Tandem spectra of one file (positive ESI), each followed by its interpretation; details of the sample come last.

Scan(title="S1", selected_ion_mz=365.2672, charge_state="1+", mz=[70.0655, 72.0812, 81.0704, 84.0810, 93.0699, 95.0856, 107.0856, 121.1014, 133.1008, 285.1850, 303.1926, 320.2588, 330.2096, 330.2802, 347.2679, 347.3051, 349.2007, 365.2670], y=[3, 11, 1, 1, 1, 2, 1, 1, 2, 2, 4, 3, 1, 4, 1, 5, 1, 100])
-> Small ions: 133.1008 C10H13+, 121.1014 C9H13+, 107.0856 C8H11+, 95.0856 C7H11+, 93.0699 C7H9+, 84.0810 C5H10N+, 81.0704 C6H9+, 72.0812 C4H10N+, 70.0655 C4H8N+. Possible markers: 70.0655 (proline immonium). No formula scored well. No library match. Retention time: 3.9 min.

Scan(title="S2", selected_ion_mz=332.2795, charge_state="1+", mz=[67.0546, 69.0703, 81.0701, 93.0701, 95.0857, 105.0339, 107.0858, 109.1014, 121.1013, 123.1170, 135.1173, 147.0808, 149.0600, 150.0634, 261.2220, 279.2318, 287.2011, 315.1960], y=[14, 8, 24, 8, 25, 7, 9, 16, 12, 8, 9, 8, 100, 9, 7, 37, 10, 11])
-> Ion C18H38NO4+, likely [M+NH4]+ of C18H34O4; structure open. Retention time: 4.1 min.
Assigned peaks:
  279.2318 C18H31O2+
  261.2220 C18H29O+
  147.0808 C10H11O+
  135.1173 C10H15+
  123.1170 C9H15+
  121.1013 C9H13+
  109.1014 C8H13+
  107.0858 C8H11+
  105.0339 C7H5O+
  95.0857 C7H11+
  93.0701 C7H9+
  81.0701 C6H9+
  69.0703 C5H9+
  67.0546 C5H7+

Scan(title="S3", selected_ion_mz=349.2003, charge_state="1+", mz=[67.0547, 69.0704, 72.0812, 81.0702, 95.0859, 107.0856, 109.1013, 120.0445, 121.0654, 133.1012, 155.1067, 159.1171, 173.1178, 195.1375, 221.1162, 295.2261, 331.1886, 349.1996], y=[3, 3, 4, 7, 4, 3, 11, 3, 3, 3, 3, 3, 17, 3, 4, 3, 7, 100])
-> Neutral losses: H2O to 331.1886. Small ions: 173.1178 C9H17O3+, 159.1171 C12H15+, 133.1012 C10H13+, 121.0654 C8H9O+, 109.1013 C8H13+, 107.0856 C8H11+, 95.0859 C7H11+, 81.0702 C6H9+, 72.0812 C4H10N+, 69.0704 C5H9+, 67.0547 C5H7+. No formula scored well. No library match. Retention time: 4.1 min.

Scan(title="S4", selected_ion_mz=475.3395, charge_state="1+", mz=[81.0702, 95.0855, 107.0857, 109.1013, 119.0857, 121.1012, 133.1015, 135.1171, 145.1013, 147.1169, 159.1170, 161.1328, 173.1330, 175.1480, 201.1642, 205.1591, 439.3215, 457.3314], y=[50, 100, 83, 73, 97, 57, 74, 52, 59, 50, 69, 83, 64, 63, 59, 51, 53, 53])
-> Small ions: 173.1330 C13H17+, 161.1328 C12H17+, 159.1170 C12H15+, 147.1169 C11H15+, 145.1013 C11H13+, 135.1171 C10H15+, 133.1015 C10H13+, 121.1012 C9H13+, 119.0857 C9H11+, 109.1013 C8H13+, 107.0857 C8H11+, 95.0855 C7H11+, 81.0702 C6H9+. No formula scored well. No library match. Retention time: 4.1 min.

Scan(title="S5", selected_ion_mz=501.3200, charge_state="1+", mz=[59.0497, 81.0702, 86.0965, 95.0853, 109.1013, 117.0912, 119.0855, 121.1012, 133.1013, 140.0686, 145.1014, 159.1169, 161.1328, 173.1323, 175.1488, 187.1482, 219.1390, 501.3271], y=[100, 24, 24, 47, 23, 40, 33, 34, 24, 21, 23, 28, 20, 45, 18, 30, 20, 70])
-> Small ions: 173.1323 C13H17+, 161.1328 C12H17+, 159.1169 C12H15+, 145.1014 C11H13+, 133.1013 C10H13+, 121.1012 C9H13+, 119.0855 C9H11+, 109.1013 C8H13+, 95.0853 C7H11+, 86.0965 C5H12N+, 81.0702 C6H9+, 59.0497 C3H7O+. Possible markers: 86.0965 (leucine or isoleucine immonium). No formula scored well. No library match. Retention time: 4.1 min.

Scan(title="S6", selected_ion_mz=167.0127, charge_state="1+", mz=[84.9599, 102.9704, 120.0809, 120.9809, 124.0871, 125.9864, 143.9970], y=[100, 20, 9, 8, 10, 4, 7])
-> Probably not a sample metabolite as such: calcium adduct ion, CaC5H7N2O2+. Retention time: 4.1 min.

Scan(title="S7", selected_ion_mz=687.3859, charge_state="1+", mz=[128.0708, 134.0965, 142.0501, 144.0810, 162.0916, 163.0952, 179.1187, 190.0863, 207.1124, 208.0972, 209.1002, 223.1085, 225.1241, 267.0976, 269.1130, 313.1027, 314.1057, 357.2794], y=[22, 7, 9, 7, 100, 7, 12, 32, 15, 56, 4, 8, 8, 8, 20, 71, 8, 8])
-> Small ions: 144.0810 C10H10N+, 142.0501 C6H8NO3+, 134.0965 C9H12N+. Tentative formulas, best first: C37H55N2O10+ (94% of fragment height). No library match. Retention time: 4.1 min.

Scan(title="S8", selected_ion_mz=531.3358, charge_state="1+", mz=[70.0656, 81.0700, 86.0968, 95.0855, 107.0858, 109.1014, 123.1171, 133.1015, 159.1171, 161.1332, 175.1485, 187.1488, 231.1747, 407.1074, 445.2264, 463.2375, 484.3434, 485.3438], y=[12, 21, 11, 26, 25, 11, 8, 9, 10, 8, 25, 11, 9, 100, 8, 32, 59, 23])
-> Small ions: 161.1332 C12H17+, 159.1171 C12H15+, 133.1015 C10H13+, 123.1171 C9H15+, 109.1014 C8H13+, 107.0858 C8H11+, 95.0855 C7H11+, 86.0968 C5H12N+, 81.0700 C6H9+, 70.0656 C4H8N+. No formula scored well. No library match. Retention time: 4.2 min.

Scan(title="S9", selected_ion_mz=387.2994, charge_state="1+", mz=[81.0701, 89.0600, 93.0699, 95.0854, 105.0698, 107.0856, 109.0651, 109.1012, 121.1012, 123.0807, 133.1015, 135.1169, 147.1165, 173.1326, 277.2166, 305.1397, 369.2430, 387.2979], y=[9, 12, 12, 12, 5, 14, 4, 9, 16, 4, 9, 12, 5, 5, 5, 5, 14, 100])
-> Small ions: 173.1326 C13H17+, 147.1165 C11H15+, 135.1169 C10H15+, 133.1015 C10H13+, 123.0807 C8H11O+, 121.1012 C9H13+, 109.1012 C8H13+, 109.0651 C7H9O+, 107.0856 C8H11+, 105.0698 C8H9+, 95.0854 C7H11+, 93.0699 C7H9+, 89.0600 C4H9O2+, 81.0701 C6H9+. Possible markers: 89.0600 (polyethylene glycol unit). No formula scored well. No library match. Retention time: 4.4 min.

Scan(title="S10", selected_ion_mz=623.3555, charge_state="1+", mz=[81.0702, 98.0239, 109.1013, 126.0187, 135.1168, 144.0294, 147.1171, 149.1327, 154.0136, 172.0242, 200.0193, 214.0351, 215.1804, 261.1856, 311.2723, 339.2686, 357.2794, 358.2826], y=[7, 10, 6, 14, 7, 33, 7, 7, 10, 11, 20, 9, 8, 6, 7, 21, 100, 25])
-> Small ions: 154.0136 C6H4NO4+, 149.1327 C11H17+, 147.1171 C11H15+, 135.1168 C10H15+, 126.0187 C5H4NO3+, 109.1013 C8H13+, 98.0239 C4H4NO2+, 81.0702 C6H9+. No formula scored well. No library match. Retention time: 4.4 min.

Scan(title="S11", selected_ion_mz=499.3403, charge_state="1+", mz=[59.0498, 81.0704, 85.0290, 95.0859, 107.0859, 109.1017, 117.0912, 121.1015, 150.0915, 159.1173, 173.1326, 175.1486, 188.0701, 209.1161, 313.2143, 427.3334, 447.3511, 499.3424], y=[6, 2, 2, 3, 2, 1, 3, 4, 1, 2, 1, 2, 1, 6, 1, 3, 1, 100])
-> Small ions: 173.1326 C13H17+, 159.1173 C12H15+, 121.1015 C9H13+, 117.0912 C6H13O2+, 109.1017 C8H13+, 107.0859 C8H11+, 95.0859 C7H11+, 85.0290 C4H5O2+, 81.0704 C6H9+, 59.0498 C3H7O+. No formula scored well. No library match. Retention time: 4.5 min.

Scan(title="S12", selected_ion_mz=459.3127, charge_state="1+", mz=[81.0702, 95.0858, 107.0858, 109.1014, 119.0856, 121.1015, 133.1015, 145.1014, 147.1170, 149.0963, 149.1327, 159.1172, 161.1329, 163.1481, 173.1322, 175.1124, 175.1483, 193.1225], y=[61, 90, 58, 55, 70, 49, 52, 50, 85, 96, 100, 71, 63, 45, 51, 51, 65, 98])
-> Ion C28H43O5+, likely [M+H]+ of C28H42O5; structure open. A better scan would help confirm this. Retention time: 4.5 min.
Assigned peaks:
  193.1225 C12H17O2+
  175.1483 C13H19+
  175.1124 C12H15O+
  173.1322 C13H17+
  163.1481 C12H19+
  161.1329 C12H17+
  159.1172 C12H15+
  149.1327 C11H17+
  149.0963 C10H13O+
  147.1170 C11H15+
  145.1014 C11H13+
  133.1015 C10H13+
  121.1015 C9H13+
  119.0856 C9H11+
  109.1014 C8H13+
  107.0858 C8H11+
  95.0858 C7H11+
  81.0702 C6H9+

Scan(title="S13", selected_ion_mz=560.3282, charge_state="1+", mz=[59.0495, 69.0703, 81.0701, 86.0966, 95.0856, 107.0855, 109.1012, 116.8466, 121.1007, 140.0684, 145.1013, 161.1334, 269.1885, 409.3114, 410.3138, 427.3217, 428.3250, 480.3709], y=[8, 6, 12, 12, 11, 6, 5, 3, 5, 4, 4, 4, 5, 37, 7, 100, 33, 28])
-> Best ion formula, uncertain: C28H50NO8S+. Retention time: 4.5 min.

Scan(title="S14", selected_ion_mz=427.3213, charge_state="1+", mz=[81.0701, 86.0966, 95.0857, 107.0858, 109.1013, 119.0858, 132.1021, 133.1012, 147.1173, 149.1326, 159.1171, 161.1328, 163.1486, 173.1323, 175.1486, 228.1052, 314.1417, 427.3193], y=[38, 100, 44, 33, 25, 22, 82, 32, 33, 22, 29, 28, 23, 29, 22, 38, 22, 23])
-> Small ions: 173.1323 C13H17+, 163.1486 C12H19+, 161.1328 C12H17+, 159.1171 C12H15+, 149.1326 C11H17+, 147.1173 C11H15+, 133.1012 C10H13+, 119.0858 C9H11+, 109.1013 C8H13+, 107.0858 C8H11+, 95.0857 C7H11+, 86.0966 C5H12N+, 81.0701 C6H9+. Possible markers: 86.0966 (leucine or isoleucine immonium). No formula scored well. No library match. Retention time: 4.5 min.

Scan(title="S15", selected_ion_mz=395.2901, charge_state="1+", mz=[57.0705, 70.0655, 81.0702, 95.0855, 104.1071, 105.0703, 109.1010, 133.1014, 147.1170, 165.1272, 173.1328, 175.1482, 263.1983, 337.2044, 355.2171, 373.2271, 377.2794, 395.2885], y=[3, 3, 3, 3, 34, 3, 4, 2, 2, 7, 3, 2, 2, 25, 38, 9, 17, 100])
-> Best ion formula, uncertain: C22H39N2O4+. A better scan would help confirm this. Retention time: 4.5 min.

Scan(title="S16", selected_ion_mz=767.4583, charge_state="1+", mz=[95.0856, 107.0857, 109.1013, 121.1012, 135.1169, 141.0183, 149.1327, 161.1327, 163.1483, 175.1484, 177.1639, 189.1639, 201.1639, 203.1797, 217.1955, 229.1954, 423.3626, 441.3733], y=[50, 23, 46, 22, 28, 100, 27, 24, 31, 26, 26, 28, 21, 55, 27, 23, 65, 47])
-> [M+H]+ of C41H66O13; probably Soyasaponin IV, CC1(C)CC(O)C2(C)CCC3(C)C(=CCC4C5(C)CCC(OC6OC(C(=O)O)C(O)C(O)C6OC6OCC(O)C(O)C6O)C(C)(CO)C5CCC43C)C2C1 or a near isomer. Retention time: 4.5 min.
Assigned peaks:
  441.3733 C30H49O2+
  423.3626 C30H47O+
  229.1954 C17H25+
  217.1955 C16H25+
  203.1797 C15H23+
  201.1639 C15H21+
  189.1639 C14H21+
  177.1639 C13H21+
  175.1484 C13H19+
  163.1483 C12H19+
  161.1327 C12H17+
  149.1327 C11H17+
  141.0183 C6H5O4+
  135.1169 C10H15+
  121.1012 C9H13+
  109.1013 C8H13+
  107.0857 C8H11+
  95.0856 C7H11+
Structure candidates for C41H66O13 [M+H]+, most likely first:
  Soyasaponin IV, CC1(C)CC(O)C2(C)CCC3(C)C(=CCC4C5(C)CCC(OC6OC(C(=O)O)C(O)C(O)C6OC6OCC(O)C(O)C6O)C(C)(CO)C5CCC43C)C2C1 18%
  something else 82%

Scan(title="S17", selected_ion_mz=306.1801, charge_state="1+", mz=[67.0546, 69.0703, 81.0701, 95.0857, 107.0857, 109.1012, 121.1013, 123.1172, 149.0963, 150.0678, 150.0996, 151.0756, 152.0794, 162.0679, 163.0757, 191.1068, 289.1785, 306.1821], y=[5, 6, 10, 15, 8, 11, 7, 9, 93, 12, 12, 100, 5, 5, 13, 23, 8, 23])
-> Tentative formulas, best first: C16H24N3O3+ (97% of fragment height). The first would be C16H23N3O3 as [M+H]+. Assuming C16H24N3O3+: fragments: 191.1068 C12H15O2+, 163.0757 C10H11O2+, 151.0756 C9H11O2+, 149.0963 C10H13O+, 123.1172 C9H15+, 121.1013 C9H13+, 109.1012 C8H13+, 107.0857 C8H11+, 95.0857 C7H11+, 81.0701 C6H9+, 69.0703 C5H9+, 67.0546 C5H7+. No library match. Retention time: 4.6 min.

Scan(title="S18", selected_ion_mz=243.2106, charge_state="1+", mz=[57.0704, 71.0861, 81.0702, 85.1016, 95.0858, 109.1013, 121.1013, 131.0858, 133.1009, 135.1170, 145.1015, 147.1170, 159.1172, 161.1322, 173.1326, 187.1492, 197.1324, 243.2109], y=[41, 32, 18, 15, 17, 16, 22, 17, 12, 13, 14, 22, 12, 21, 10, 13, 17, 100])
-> Neutral losses: C4H8 to 187.1492. Small ions: 173.1326 C13H17+, 161.1322 C12H17+, 159.1172 C12H15+, 147.1170 C11H15+, 145.1015 C11H13+, 135.1170 C10H15+, 133.1009 C10H13+, 131.0858 C10H11+, 121.1013 C9H13+, 109.1013 C8H13+, 95.0858 C7H11+, 85.1016 C6H13+, 81.0702 C6H9+, 71.0861 C5H11+, 57.0704 C4H9+. No formula scored well. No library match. Retention time: 4.7 min.

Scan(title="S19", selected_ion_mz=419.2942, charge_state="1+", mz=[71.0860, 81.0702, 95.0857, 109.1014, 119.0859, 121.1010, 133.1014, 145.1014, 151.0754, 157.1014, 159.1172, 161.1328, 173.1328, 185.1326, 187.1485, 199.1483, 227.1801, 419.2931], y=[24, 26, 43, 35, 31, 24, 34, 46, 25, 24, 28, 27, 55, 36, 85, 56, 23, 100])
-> Small ions: 173.1328 C13H17+, 161.1328 C12H17+, 159.1172 C12H15+, 157.1014 C12H13+, 145.1014 C11H13+, 133.1014 C10H13+, 121.1010 C9H13+, 119.0859 C9H11+, 109.1014 C8H13+, 95.0857 C7H11+, 81.0702 C6H9+, 71.0860 C5H11+. No formula scored well. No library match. Retention time: 4.7 min.

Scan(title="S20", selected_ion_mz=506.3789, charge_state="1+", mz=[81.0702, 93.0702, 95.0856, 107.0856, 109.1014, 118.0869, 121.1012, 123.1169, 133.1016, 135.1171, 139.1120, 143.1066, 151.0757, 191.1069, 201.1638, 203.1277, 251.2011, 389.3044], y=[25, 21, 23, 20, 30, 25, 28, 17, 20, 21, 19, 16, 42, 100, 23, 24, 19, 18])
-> Small ions: 139.1120 C9H15O+, 135.1171 C10H15+, 133.1016 C10H13+, 123.1169 C9H15+, 121.1012 C9H13+, 118.0869 C5H12NO2+, 109.1014 C8H13+, 107.0856 C8H11+, 95.0856 C7H11+, 93.0702 C7H9+, 81.0702 C6H9+. No formula scored well. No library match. Retention time: 4.8 min.

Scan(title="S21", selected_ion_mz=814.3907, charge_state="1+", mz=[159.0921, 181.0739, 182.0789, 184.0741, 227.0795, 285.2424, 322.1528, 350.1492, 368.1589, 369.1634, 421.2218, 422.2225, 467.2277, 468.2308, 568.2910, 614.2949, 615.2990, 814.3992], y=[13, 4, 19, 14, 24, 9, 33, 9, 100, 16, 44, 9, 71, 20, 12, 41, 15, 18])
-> Ion C44H53N7NaO7+, likely [M+Na]+ of C44H53N7O7; structure open. Retention time: 4.9 min.
Assigned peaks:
  814.3992 C44H53N7NaO7+ (precursor)
  285.2424 C17H33O3+
  227.0795 C11H12N2NaO2+
  184.0741 C10H11NNaO+
  181.0739 C10H10N2Na+
  159.0921 C10H11N2+

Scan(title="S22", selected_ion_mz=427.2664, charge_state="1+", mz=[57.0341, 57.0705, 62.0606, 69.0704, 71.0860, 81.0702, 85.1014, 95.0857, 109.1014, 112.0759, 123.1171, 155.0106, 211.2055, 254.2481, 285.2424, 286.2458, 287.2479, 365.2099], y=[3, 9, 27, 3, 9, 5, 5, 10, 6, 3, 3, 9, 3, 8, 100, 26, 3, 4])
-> Small ions: 109.1014 C8H13+, 95.0857 C7H11+, 71.0860 C5H11+, 62.0606 C2H8NO+, 57.0705 C4H9+. No formula scored well. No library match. Retention time: 4.9 min.

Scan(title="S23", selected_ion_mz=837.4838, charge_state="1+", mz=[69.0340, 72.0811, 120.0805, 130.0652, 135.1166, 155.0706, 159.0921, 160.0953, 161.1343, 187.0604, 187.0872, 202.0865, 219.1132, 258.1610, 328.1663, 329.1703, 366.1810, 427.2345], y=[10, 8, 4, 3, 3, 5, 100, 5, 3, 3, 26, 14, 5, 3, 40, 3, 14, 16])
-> Small ions: 159.0921 C10H11N2+, 72.0811 C4H10N+, 69.0340 C4H5O+. Possible markers: 159.0921 (tryptophan immonium). No formula scored well. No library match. Retention time: 4.9 min.

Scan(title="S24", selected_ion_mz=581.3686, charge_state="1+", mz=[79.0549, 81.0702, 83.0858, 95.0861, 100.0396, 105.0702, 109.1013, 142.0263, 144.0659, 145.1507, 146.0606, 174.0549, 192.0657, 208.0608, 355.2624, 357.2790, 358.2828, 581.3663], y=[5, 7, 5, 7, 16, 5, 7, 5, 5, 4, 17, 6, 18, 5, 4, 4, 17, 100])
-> Small ions: 144.0659 C6H10NO3+, 109.1013 C8H13+, 105.0702 C8H9+, 100.0396 C4H6NO2+, 95.0861 C7H11+, 83.0858 C6H11+, 81.0702 C6H9+, 79.0549 C6H7+. No formula scored well. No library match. Retention time: 4.9 min.

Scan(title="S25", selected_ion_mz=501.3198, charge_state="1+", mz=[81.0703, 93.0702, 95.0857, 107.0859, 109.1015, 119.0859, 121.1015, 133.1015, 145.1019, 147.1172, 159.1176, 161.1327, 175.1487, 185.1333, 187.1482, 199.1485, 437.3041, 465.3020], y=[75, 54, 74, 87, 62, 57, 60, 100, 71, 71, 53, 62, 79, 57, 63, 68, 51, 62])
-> Ion C30H45O6+, likely [M+H]+ of C30H44O6; structure open. Likely class: Prenol lipids. Retention time: 4.9 min.
Assigned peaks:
  465.3020 C30H41O4+
  437.3041 C29H41O3+
  199.1485 C15H19+
  187.1482 C14H19+
  185.1333 C14H17+
  175.1487 C13H19+
  161.1327 C12H17+
  159.1176 C12H15+
  147.1172 C11H15+
  145.1019 C11H13+
  133.1015 C10H13+
  121.1015 C9H13+
  119.0859 C9H11+
  109.1015 C8H13+
  107.0859 C8H11+
  95.0857 C7H11+
  93.0702 C7H9+
  81.0703 C6H9+

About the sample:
Organism: Mus musculus
Mass spectrometer: Q Exactive
Sample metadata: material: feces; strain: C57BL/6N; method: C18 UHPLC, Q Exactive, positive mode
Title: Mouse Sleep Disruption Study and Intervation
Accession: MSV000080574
